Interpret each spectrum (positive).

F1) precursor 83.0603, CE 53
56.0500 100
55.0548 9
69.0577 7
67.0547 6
Likely formula C4H6N2 ([M+H]+, ion C4H7N2+). A better scan would help confirm this. (p = 0.92). Retention 10.1 min.
Assigned peaks: 56.0500 C3H6N+ (HCN lost)
Chance of each structure for C4H6N2 [M+H]+: Fomepizole, Cc1cn[nH]c1 (0.24) | 4-methylimidazole, Cc1cnc[nH]1 (0.04) | something else (0.72)

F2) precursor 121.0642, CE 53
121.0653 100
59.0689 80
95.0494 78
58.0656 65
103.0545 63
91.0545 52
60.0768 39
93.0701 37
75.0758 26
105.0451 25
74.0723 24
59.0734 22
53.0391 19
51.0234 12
Ion formula C8H9O+; adduct and structure open. Retention 10.1 min.

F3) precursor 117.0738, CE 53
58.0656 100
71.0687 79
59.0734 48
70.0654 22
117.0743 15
[M+H]+ of C5H9NO2, probably Proline, O=C(O)C1CCCN1. The selected precursor is its M+1 isotope peak. (p = 0.74). Retention 10.2 min.

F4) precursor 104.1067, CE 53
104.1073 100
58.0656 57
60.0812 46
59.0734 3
Tentatively Choline, C[N+](C)(C)CCO or a related isomer (C5H14NO, [M]+). (p = 0.66). Retention 10.2 min.
Assigned peaks: 104.1073 C5H14NO+ precursor | 60.0812 C3H10N+ (C2H4O lost) | 58.0656 C3H8N+ (C2H6O lost)
Chance of each structure for C5H14NO [M]+: Choline, C[N+](C)(C)CCO (0.46) | something else (0.54)

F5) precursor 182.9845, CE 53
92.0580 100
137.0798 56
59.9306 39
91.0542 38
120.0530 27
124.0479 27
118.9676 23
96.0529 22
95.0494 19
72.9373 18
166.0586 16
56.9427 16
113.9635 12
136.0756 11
Likely inorganic or metal-containing ion. A better scan would help confirm this. (p = 0.78) The spectrum may be mixed. Retention 10.2 min.

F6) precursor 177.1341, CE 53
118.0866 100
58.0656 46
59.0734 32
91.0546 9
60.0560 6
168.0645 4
Ion formula probably C6H17N4O2+. (p = 0.63). Retention 10.2 min.
Assigned peaks: 118.0866 C5H12NO2+ (CH5N3 lost) | 58.0656 C3H8N+

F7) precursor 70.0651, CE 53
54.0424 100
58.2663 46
Ion formula C4H8N+; adduct and structure open. A better scan would help confirm this. Retention 10.2 min.

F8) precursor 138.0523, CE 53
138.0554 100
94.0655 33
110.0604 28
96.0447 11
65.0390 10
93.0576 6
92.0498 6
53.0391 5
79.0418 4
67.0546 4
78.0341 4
Unknown. Retention 10.3 min.

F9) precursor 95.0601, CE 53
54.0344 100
Ion formula C5H7N2+; adduct and structure open. (p = 1.00). Retention 10.3 min.
Assigned peaks: 54.0344 C3H4N+ (C2H3N lost)

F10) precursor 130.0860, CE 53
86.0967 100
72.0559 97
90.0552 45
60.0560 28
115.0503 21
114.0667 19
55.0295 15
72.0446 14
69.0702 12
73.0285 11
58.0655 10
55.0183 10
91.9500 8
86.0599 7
Likely formula C6H11NO2 ([M+H]+, ion C6H12NO2+). (p = 0.70). Retention 10.3 min.
Assigned peaks: 90.0552 C3H8NO2+ (C3H4 lost) | 86.0967 C5H12N+ (CO2 lost) | 86.0599 C4H8NO+ (C2H4O lost) | 73.0285 C3H5O2+ (C3H7N lost) | 72.0446 C3H6NO+ (C3H6O lost) | 69.0702 C5H9+ (CH3NO2 lost) | 58.0655 C3H8N+ (C3H4O2 lost) | 55.0183 C3H3O+ (C3H9NO lost)

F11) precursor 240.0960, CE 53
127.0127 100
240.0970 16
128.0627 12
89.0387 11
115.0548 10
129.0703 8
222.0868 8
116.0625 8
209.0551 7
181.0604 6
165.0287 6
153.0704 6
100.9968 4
Ion formula C13H17ClNO+; adduct and structure open. The selected precursor is its M+2 isotope peak. Retention 10.3 min.

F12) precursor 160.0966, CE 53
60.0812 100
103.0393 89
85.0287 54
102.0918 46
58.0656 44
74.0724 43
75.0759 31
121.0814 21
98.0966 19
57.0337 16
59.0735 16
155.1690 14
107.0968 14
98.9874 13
Likely formula C7H13NO3 ([M+H]+, ion C7H14NO3+). (p = 0.78). Retention 10.3 min.
Assigned peaks: 103.0393 C4H7O3+ (C3H7N lost) | 102.0918 C5H12NO+ (C2H2O2 lost) | 98.0966 C6H12N+ (CH2O3 lost) | 85.0287 C4H5O2+ (C3H9NO lost) | 60.0812 C3H10N+ | 58.0656 C3H8N+ | 57.0337 C3H5O+
Chance of each structure for C7H13NO3 [M+H]+: 3-Dehydrocarnitine, C[N+](C)(C)CC(=O)CC(=O)[O-] (0.22) | something else (0.78)

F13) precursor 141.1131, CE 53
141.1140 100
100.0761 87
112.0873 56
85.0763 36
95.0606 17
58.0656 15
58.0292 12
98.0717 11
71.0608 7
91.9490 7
Ion formula C6H13N4+; adduct and structure open. (p = 0.99). Retention 10.4 min.
Assigned peaks: 141.1140 C6H13N4+ precursor | 112.0873 C5H10N3+ (CH3N lost) | 98.0717 C4H8N3+ (C2H5N lost) | 95.0606 C5H7N2+ (CH6N2 lost) | 85.0763 C4H9N2+ (C2H4N2 lost) | 71.0608 C3H7N2+ (C3H6N2 lost) | 58.0656 C3H8N+ (C3H5N3 lost)

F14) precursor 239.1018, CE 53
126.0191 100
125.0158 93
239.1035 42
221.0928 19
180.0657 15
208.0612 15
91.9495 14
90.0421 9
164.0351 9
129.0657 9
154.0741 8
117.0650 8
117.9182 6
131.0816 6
Ion formula C13H17ClNO+; adduct and structure open. The selected precursor is its M+1 isotope peak. Retention 10.4 min.

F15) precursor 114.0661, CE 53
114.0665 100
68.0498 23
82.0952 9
Ion formula C4H8N3O+; adduct and structure open. A better scan would help confirm this. Retention 10.4 min.

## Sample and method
Source: Rattus norvegicus
Instrument: Thermo Q Exactive Orbitrap
Preparation in this study: Serum (100 µL) extracted with cold methanol/acetone/acetonitrile (1:1:1), dried, reconstituted in methanol/acetonitrile; ZIC-HILIC LC-HRMS on Q Exactive Orbitrap, data-dependent MS2, Compound Discoverer.
Run details: health: control (group housed); time: 3 weeks treatment; dose: 15 mg/kg/day; material: serum; treatment: fluoxetine
Study: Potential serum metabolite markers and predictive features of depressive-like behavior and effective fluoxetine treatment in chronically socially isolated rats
